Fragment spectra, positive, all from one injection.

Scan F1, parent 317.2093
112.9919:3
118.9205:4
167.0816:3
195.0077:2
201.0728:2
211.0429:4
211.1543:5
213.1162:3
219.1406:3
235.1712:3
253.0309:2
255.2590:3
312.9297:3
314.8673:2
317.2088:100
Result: Tentative composition C18H30NaO3+. Another ion of the same compound would help confirm this. It comes off at 518 s.

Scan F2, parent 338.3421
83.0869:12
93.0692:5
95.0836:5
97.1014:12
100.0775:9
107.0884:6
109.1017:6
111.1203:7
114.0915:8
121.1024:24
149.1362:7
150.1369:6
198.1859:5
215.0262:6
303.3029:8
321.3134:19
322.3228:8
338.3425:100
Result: A weak lead: FA 22:1 amide, C22H43NO, [M+H]+. It comes off at 519 s.

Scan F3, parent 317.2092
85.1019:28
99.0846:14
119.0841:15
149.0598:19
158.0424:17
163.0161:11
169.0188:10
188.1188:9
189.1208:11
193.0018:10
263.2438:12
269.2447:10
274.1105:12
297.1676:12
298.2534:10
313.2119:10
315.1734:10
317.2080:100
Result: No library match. Formula: undetermined. By mass alone: 85.1019 C6H13+. It comes off at 519 s.

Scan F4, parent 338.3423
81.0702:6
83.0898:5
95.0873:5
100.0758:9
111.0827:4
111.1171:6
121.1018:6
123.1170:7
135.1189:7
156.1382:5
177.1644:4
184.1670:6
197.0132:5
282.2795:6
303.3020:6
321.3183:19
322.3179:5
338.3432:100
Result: Tentative composition C22H44NO+. It comes off at 520 s.

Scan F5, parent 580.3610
86.0966:2
109.1047:2
124.9996:7 [C2H6O4P+]
137.1330:1
166.0622:3
184.0735:100 [C5H15NO4P+]
185.0783:8
215.1802:1
241.1985:4
259.2053:2
339.2908:1
367.3395:9
368.3381:2
385.3484:8 [C27H45O+]
386.3511:4
439.3070:7 [C25H43O6+]
578.3037:1
580.3624:58 [C28H55NO9P+ (precursor)]
Result: A weak lead: PC 20:1;O, C28H54NO9P, [M+H]+. It comes off at 521 s.

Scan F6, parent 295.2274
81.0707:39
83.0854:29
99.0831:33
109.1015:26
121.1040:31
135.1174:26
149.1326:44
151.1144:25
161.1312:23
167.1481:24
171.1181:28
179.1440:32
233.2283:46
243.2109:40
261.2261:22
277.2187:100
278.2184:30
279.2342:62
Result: The ion is C18H31O3+. It comes off at 521 s.

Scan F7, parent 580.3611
86.0972:6 [C5H12N+]
125.0008:11 [C2H6O4P+]
135.1176:2
141.0187:3
177.0405:2
179.1818:2
184.0740:100 [C5H15NO4P+]
185.0796:5
187.1529:2
255.2100:2
259.2061:3
367.3371:8 [C27H43+]
368.3361:4
385.3476:17 [C27H45O+]
386.3507:5
439.3047:10
440.3051:3
580.3608:61 [C28H55NO9P+ (precursor)]
Result: A weak lead: PC 20:1;O, C28H54NO9P, [M+H]+. It comes off at 522 s.

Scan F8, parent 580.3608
86.0974:3
124.9999:6 [C2H6O4P+]
141.0162:2
159.0322:1
184.0741:100 [C5H15NO4P+]
185.0783:8
186.0818:1
241.1934:1
342.1335:1
367.3358:5
368.3412:2
385.3460:7
386.3533:2
439.3035:3
440.3116:2
580.3614:58 [C28H55NO9P+ (precursor)]
Result: A weak lead: PC 20:1;O, C28H54NO9P, [M+H]+. It comes off at 523 s.

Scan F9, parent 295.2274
79.0545:7 [C6H7+]
81.0709:11 [C6H9+]
83.0881:6
93.0698:8 [C7H9+]
95.0505:13 [C6H7O+]
107.0859:9 [C8H11+]
109.1002:10
121.1033:7
133.1034:8
135.1174:6 [C10H15+]
149.1371:5
151.1128:39 [C10H15O+]
165.1332:5
241.1955:7 [C18H25+ (3 H2O lost)]
249.2223:6 [C17H29O+ (CH2O2 lost)]
259.2089:6
277.2172:100 [C18H29O2+ (H2O lost)]
278.2233:16
Result: A weak lead: FA 18:3;O, C18H30O3, [M+H]+. It comes off at 523 s.

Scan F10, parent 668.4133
86.0990:2
124.9999:8 [C2H6O4P+]
184.0746:100 [C5H15NO4P+]
185.0781:9
186.0785:2
343.2274:4 [C22H31O3+]
344.2284:5
345.2270:2
349.2343:4
489.3170:3
613.3115:2
618.3762:29
619.3826:8
650.3988:2
665.4202:6
666.3939:13
666.4398:8
668.4109:12 [C32H63NO11P+ (precursor)]
Result: Tentative composition C32H63NO11P+. Another ion of the same compound would help confirm this. It comes off at 524 s.

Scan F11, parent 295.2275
81.0340:27 [C5H5O+]
81.0719:11
91.0542:12 [C7H7+]
93.0698:20 [C7H9+]
105.0730:12
109.1024:12 [C8H13+]
123.0443:15 [C7H7O2+]
133.1027:14 [C10H13+]
147.1178:22 [C11H15+]
151.1118:24 [C10H15O+]
157.1048:10
161.1311:12
179.1464:12
259.2019:13
277.2168:100 [C18H29O2+ (H2O lost)]
278.2227:19
284.1589:17
293.1999:11
Result: C18H31O3+; most likely C18H30O3 as [M+H]+. No structure assigned. This scan alone may not settle the call. It comes off at 525 s.

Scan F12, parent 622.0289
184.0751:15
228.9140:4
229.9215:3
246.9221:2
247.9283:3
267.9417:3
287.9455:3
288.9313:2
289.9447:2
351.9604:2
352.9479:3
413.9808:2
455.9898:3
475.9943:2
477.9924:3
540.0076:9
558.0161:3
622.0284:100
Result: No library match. Formula: undetermined. Mass differences fit CH2O2 + H2O to 558.0161. It comes off at 529 s.

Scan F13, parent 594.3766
86.0981:2
125.0006:8 [C2H6O4P+]
166.0633:1
184.0739:100 [C5H15NO4P+]
185.0781:7
186.0772:1
594.3763:71 [C29H57NO9P+ (precursor)]
Result: A weak lead: PC 21:1;O, C29H56NO9P, [M+H]+. It comes off at 529 s.

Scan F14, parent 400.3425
85.0295:30 [C4H5O2+]
95.0857:1
109.0993:1
144.1046:1
184.0733:2
239.2416:1
256.0088:1
269.1423:1
283.2671:1
319.1954:1
337.2074:2
338.3437:1
341.2666:4
342.2763:1
370.2482:1
371.2626:1
379.2497:2
400.3423:100 [C23H46NO4+ (precursor)]
Result: The ion is C23H46NO4+. This scan alone may not settle the call. It comes off at 530 s.

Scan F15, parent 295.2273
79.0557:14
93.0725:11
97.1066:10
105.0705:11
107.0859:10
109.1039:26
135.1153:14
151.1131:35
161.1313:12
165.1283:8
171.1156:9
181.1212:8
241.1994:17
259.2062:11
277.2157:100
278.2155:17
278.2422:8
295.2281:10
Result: Tentative composition C18H31O3+. It comes off at 530 s.

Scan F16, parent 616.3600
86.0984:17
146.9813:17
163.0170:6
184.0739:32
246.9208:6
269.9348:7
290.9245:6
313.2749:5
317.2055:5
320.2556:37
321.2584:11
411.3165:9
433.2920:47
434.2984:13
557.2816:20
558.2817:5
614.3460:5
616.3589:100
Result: Tentative composition C29H56NNaO9P+. This scan alone may not settle the call. It comes off at 530 s.

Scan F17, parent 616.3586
86.0971:19 [C5H12N+]
146.9818:14 [C2H5NaO4P+]
184.0760:13 [C12H10NO+]
245.9350:6
247.9367:4
289.9467:4
301.0409:5
320.2559:26
321.2643:4 [C17H37O5+]
411.3063:10
433.2941:54 [C24H42NaO5+]
434.3020:11 [C20H46NNaO5P+]
478.3302:6
557.2849:28
558.2880:5
613.3454:8
613.3802:4
616.3596:100 [C29H56NNaO9P+ (precursor)]
Result: Probably PC 21:1;O, C29H56NO9P, as [M+Na]+. It comes off at 531 s.

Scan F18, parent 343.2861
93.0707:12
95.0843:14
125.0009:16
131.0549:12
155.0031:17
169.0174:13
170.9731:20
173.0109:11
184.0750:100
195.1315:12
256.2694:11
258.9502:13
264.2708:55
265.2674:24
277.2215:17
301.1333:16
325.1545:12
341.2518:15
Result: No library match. Formula: undetermined. By mass alone: 93.0707 C7H9+. It comes off at 532 s.

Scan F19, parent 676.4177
86.0979:3
125.0004:6 [C2H6O4P+]
184.0741:100 [C5H15NO4P+]
185.0788:4
676.4197:18 [C34H63NO10P+ (precursor)]
Result: Probably PC 26:3;O2, C34H62NO10P, as [M+H]+. It comes off at 533 s.

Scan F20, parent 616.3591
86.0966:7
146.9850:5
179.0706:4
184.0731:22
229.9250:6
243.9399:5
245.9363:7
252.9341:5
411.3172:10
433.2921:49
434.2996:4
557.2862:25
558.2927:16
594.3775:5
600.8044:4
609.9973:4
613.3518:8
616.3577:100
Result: Tentative composition C29H56NNaO9P+. This scan alone may not settle the call. It comes off at 533 s.

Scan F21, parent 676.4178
86.0973:5 [C5H12N+]
111.0815:1
124.9998:5 [C2H6O4P+]
146.9831:2
166.0632:2
184.0742:100 [C5H15NO4P+]
185.0775:6
491.3370:7
492.3357:3
615.3273:3
658.4099:2
659.4025:1
674.4007:18
676.4169:24 [C34H63NO10P+ (precursor)]
Result: Probably PC 26:3;O2, C34H62NO10P, as [M+H]+. It comes off at 539 s.

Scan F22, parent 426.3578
81.0711:1
85.0297:31 [C4H5O2+]
86.0339:1
86.0965:1 [C5H12N+]
95.0850:1
107.0871:1
109.1021:1
121.1023:2 [C9H13+]
124.9990:1
137.1342:1
144.1014:2
181.1615:1
184.0729:3
265.2611:1
367.2794:3
368.2916:1
391.3221:1
426.3586:100 [C25H48NO4+ (precursor)]
Result: The ion is C25H48NO4+. Likely class: Fatty Acyls. This scan alone may not settle the call. It comes off at 542 s.

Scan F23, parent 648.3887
86.0980:3
125.0006:6 [C2H6O4P+]
133.0859:2
166.0631:1
184.0744:100 [C5H15NO4P+]
185.0846:2
186.0768:1
327.1390:1
395.2341:1
478.3217:1
Result: A weak lead: PC 24:3;O2, C32H58NO10P, [M+H]+. It comes off at 542 s.

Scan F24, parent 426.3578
85.0297:31 [C4H5O2+]
97.1063:1
99.0823:1
135.1215:1
146.9919:1
149.0532:1
171.0085:1
184.0729:7 [C9H12O4+•]
212.0504:1
241.0747:2
250.8636:2
258.1105:1
265.2522:1
333.9699:1
367.2874:2
379.2072:1
380.2531:1
426.3585:100 [C25H48NO4+ (precursor)]
Result: Tentative composition C25H48NO4+. It comes off at 544 s.

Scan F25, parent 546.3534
86.0974:9 [C5H12N+]
104.1082:47 [C5H14NO+]
105.1116:2
146.9822:14 [C2H5NaO4P+]
162.9473:3
180.9580:3
184.0758:6 [C12H10NO+]
341.3023:12
342.3126:4
443.2525:2
487.2805:57 [C23H45NaO7P+ (C3H9N lost)]
488.2820:21
506.3655:4
514.3149:2
543.3449:24
543.8450:20
544.3470:12
546.3527:100 [C26H54NNaO7P+ (precursor)]
Result: A weak lead: LPC 18:0, C26H54NO7P, [M+Na]+. It comes off at 548 s.

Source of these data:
Sample origin: Mus musculus
MS platform: maXis 4G
Dose: undiluted
Material: portal vein blood plasma
Setting: germ-free
Extract: methanol
Study: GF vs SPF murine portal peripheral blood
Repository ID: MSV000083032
